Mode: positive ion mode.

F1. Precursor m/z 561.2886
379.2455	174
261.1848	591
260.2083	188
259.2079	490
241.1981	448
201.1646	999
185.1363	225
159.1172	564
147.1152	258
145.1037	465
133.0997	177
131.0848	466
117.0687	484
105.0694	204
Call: Fragments with one fitting formula: 131.0848 C10H11+, 105.0694 C8H9+. RT 4.4 min.

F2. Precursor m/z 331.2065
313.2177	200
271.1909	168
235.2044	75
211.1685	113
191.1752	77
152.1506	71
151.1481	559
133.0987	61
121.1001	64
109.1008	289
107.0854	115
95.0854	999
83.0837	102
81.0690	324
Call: Fragments with one fitting formula: 151.1481 C11H19+, 109.1008 C8H13+, 107.0854 C8H11+, 95.0854 C7H11+. RT 4.4 min.

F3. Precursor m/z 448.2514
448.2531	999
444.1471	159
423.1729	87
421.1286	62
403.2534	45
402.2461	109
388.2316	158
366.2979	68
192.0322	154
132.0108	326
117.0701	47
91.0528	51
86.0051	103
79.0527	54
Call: Not annotated. RT 4.4 min.

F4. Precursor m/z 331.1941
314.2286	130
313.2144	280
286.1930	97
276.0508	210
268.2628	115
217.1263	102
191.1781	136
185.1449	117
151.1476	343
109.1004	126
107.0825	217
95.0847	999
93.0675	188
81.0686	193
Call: Candidate ion formulas, none certain: C17H31O4S+ 0.09. Fragments with one fitting formula: 151.1476 C11H19+, 109.1004 C8H13+, 95.0847 C7H11+. RT 4.4 min.

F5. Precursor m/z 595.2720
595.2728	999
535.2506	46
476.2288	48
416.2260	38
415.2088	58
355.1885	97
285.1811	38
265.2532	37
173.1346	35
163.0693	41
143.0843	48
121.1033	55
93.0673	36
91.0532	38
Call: Best ion formula, uncertain: C28H44NaO12+. RT 4.4 min.

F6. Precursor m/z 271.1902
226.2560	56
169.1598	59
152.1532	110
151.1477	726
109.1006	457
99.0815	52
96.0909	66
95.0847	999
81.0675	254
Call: Likely formula C15H26O4 ([M+H]+, ion C15H27O4+). This scan alone may not settle the call. (p = 0.84). RT 4.4 min.
Peak formulas, by exact mass: 151.1477: C11H19+ | 109.1006: C8H13+ | 95.0847: C7H11+

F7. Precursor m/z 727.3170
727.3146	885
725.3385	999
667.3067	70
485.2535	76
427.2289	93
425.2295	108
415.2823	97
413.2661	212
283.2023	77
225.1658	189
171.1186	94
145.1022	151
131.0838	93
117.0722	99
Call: Not annotated. RT 4.3 min.

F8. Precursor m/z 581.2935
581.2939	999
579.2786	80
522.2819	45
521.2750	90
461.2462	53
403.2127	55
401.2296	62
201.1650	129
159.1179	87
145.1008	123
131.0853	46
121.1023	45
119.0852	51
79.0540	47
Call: Best ion formula, uncertain: C28H46NaO11+. RT 4.4 min.

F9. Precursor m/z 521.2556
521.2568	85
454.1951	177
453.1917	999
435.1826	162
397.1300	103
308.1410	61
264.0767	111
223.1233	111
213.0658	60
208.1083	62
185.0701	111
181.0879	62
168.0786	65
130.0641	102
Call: Losses from the precursor: C5H8 to 453.1917. Fragments with one fitting formula: 130.0641 C9H8N+. RT 4.4 min.

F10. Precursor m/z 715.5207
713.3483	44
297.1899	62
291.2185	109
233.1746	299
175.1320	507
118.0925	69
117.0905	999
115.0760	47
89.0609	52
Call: [M+H]+ of C36H74O13; probably PPG (12), CC(O)COC(C)COC(C)COC(C)COC(C)COC(C)COC(C)COC(C)COC(C)COC(C)COC(C)COC(C)CO or a near isomer. (p = 0.80). RT 4.4 min.
Chance of each structure for C36H74O13 [M+H]+: PPG (12), CC(O)COC(C)COC(C)COC(C)COC(C)COC(C)COC(C)COC(C)COC(C)COC(C)COC(C)COC(C)CO (35%) | not listed (65%)
Peak formulas, by exact mass: 297.1899: C13H29O7+ | 233.1746: C12H25O4+ | 175.1320: C9H19O3+ | 117.0905: C6H13O2+

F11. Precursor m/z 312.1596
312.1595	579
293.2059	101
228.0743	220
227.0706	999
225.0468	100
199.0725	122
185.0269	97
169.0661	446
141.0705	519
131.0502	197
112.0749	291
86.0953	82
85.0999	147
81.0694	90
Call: Ion formula C19H22NO3+; adduct and structure open. This scan alone may not settle the call. RT 4.3 min.

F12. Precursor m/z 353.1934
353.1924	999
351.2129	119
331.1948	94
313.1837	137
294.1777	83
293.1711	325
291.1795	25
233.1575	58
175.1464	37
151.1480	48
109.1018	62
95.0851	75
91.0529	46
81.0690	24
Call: Best ion formula, uncertain: C17H30NaO6+. RT 4.4 min.

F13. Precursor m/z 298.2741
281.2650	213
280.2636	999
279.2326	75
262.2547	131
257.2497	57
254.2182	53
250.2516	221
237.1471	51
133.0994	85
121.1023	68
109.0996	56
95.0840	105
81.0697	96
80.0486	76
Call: Ion formula C18H36NO2+; adduct and structure open. RT 4.4 min.

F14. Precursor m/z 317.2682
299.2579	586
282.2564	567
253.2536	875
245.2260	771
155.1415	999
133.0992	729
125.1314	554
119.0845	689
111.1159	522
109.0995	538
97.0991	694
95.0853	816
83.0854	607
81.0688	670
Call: Ion formula C18H37O4+; adduct and structure open. This scan alone may not settle the call. RT 4.5 min.

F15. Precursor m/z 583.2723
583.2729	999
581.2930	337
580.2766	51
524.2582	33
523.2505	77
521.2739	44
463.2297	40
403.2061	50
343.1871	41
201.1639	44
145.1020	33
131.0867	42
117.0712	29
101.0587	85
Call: Best ion formula, uncertain: C27H44NaO12+. RT 4.3 min.

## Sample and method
Source: Homo sapiens
Acquired on: maXis
Preparation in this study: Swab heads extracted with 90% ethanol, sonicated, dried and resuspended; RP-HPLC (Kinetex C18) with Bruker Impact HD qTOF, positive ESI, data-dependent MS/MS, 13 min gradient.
Sample: extract: 90% ethanol; material: feces (swab extract); method: RP C18 LC-MS/MS positive, maXis qTOF
Dataset: AMG 500 antibiotics 09222016
